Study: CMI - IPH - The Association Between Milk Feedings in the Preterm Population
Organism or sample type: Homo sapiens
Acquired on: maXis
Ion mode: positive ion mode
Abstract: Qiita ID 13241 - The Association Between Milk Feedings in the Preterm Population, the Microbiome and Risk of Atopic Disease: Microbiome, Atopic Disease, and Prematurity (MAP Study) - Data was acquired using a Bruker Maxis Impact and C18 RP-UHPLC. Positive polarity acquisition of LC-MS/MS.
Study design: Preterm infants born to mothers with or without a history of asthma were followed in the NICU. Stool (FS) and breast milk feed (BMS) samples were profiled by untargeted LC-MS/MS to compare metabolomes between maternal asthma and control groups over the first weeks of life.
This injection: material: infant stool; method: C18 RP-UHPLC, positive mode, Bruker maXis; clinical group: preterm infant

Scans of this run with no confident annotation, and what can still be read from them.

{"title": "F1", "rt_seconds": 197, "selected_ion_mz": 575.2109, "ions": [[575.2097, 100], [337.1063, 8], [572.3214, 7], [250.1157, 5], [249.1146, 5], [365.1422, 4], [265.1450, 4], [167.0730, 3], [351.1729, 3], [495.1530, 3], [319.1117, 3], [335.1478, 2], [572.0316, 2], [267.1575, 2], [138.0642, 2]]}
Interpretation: Best ion formula, uncertain: C27H36NaO12+. This spectrum alone may not be enough to confirm it.
Peak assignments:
  575.2097 C27H36NaO12+ (precursor)
  495.1530 C23H27O12+
  337.1063 C18H18NaO5+
  265.1450 C15H21O4+
Structure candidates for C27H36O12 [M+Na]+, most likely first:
  Lyoniside, COc1cc(C2c3c(cc(OC)c(O)c3OC)CC(CO)C2COC2OCC(O)C(O)C2O)cc(OC)c1O (16%)
  COc1cc(C2c3c(cc(OC)c(OC4OCC(O)C(O)C4O)c3OC)CC(CO)C2CO)cc(OC)c1O (3%)
  not listed (81%)

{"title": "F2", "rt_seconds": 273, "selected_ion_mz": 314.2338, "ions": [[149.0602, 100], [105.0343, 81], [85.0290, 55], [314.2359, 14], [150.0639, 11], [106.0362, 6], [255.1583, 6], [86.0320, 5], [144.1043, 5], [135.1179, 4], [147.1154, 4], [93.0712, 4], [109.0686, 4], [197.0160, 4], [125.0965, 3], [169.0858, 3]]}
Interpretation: Ion formula C17H32NO4+; adduct and structure open. A better scan would help confirm this.
Peak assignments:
  314.2359 C17H32NO4+ (precursor)
  255.1583 C14H23O4+
  149.0602 C9H9O2+
  135.1179 C10H15+
  105.0343 C7H5O+
  85.0290 C4H5O2+

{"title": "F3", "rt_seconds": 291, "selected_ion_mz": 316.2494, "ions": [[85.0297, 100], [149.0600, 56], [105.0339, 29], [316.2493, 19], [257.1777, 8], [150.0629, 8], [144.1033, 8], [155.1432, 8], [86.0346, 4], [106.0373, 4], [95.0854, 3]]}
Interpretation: Ion formula C17H34NO4+; adduct and structure open. A better scan would help confirm this.

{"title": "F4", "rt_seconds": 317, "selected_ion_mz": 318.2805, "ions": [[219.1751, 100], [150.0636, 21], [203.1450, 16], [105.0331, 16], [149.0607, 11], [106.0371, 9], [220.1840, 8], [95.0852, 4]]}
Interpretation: Formula candidates: C21H36NO+, score 0.42.

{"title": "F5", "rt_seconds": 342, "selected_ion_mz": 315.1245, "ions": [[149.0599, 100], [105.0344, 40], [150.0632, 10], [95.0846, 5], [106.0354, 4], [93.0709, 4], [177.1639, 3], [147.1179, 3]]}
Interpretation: [M+H]+ of C18H18O5, probably Diethylene glycol dibenzoate, O=C(OCCOCCOC(=O)c1ccccc1)c1ccccc1.
Peak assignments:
  149.0599 C9H9O2+
  105.0344 C7H5O+ benzoyl
  95.0846 C7H11+
Structure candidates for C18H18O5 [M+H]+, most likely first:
  Diethylene glycol dibenzoate, O=C(OCCOCCOC(=O)c1ccccc1)c1ccccc1 (84%)
  not listed (16%)

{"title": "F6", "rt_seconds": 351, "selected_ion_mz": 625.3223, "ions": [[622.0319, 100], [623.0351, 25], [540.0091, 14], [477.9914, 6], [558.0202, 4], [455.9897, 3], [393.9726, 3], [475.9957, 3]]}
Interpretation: Best ion formula, uncertain: C30H50NaO12+. Another ion of the same compound would help confirm this. Some main peaks are unassigned, so the spectrum may be mixed.

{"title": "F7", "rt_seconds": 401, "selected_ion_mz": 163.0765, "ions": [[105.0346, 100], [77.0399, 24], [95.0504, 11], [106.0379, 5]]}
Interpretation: Best ion formula, uncertain: C10H11O2+. A better scan would help confirm this.

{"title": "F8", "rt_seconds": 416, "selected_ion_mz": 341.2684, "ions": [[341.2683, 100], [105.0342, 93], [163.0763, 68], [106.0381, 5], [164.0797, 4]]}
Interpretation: Formula candidates: C20H37O4+, score 0.83. If right, neutral C20H36O4, [M+H]+. Under C20H37O4+: main product ions: 163.0763 C10H11O2+, 105.0342 C7H5O+.

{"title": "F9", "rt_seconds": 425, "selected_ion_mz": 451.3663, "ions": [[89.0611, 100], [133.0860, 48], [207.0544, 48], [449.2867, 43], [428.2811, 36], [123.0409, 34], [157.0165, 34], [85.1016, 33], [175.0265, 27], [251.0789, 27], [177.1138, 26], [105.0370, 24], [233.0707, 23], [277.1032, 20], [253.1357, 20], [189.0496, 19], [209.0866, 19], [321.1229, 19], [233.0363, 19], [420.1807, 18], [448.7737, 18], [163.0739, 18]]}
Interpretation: Best ion formula, uncertain: C24H51O7+. A better scan would help confirm this.

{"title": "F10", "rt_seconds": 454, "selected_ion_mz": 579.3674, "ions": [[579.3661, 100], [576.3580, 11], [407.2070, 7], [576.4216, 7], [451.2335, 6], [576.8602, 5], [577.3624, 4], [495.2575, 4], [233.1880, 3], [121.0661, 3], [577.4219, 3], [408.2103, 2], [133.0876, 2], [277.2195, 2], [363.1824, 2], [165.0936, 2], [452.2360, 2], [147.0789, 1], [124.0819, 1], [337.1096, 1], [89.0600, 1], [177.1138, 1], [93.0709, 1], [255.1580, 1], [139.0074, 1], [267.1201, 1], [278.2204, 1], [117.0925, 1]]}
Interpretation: Small ions: 93.0709 C7H9+, 89.0600 C4H9O2+.

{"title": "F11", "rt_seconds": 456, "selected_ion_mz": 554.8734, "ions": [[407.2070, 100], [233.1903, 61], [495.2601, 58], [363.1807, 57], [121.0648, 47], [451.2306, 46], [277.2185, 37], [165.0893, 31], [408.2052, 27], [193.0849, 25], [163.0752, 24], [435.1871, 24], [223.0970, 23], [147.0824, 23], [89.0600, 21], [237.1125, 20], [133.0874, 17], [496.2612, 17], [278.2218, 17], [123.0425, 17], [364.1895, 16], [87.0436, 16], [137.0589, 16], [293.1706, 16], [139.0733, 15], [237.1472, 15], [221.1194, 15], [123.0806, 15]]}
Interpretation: Small ions: 89.0600 C4H9O2+, 87.0436 C4H7O2+.

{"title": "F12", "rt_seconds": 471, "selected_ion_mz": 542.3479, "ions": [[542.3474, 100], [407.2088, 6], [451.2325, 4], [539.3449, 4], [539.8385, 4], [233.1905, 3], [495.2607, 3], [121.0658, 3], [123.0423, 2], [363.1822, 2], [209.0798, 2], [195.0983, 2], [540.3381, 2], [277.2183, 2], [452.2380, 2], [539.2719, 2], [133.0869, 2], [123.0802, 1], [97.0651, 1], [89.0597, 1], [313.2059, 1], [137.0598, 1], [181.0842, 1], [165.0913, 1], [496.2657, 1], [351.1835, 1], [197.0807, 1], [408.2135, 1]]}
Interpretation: Small ions: 121.0658 C8H9O+, 97.0651 C6H9O+, 89.0597 C4H9O2+.

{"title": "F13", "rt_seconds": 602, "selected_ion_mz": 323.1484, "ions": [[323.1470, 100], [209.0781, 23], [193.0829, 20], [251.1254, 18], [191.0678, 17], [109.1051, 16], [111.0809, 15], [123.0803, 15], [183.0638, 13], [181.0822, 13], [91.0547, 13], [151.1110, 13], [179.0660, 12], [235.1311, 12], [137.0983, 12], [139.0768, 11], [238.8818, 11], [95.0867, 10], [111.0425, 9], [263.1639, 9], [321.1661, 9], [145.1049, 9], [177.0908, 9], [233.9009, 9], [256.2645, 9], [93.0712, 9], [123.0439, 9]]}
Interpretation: Best ion formula, uncertain: C15H24NaO6+. A better scan would help confirm this.
Peak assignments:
  323.1470 C15H24NaO6+ (precursor)
  251.1254 C12H20NaO4+
  235.1311 C12H20NaO3+
  209.0781 C9H14NaO4+
  193.0829 C9H14NaO3+
  191.0678 C9H12NaO3+
  183.0638 C7H12NaO4+
  181.0822 C8H14NaO3+
  177.0908 C11H13O2+
  151.1110 C10H15O+
  123.0803 C8H11O+
  123.0439 C7H7O2+
  111.0809 C7H11O+
  111.0425 C4H8NaO2+
  91.0547 C7H7+

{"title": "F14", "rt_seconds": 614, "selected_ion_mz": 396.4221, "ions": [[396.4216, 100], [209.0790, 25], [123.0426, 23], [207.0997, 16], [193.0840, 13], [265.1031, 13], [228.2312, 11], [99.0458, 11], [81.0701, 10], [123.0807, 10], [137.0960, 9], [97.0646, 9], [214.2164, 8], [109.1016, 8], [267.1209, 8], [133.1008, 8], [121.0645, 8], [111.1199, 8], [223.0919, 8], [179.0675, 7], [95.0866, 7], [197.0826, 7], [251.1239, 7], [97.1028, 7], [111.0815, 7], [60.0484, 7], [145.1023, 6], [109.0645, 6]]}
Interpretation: Small ions: 133.1008 C10H13+, 111.0815 C7H11O+, 109.1016 C8H13+, 95.0866 C7H11+, 81.0701 C6H9+.

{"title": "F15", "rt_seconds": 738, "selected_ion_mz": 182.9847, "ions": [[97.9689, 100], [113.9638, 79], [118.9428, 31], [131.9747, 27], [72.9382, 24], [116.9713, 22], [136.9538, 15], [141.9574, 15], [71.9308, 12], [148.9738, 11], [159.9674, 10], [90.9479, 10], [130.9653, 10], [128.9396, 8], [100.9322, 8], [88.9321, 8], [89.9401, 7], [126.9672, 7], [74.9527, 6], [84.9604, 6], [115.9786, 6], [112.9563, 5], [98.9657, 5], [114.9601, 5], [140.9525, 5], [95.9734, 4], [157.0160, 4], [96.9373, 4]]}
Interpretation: Reads as inorganic or metal-containing ion.
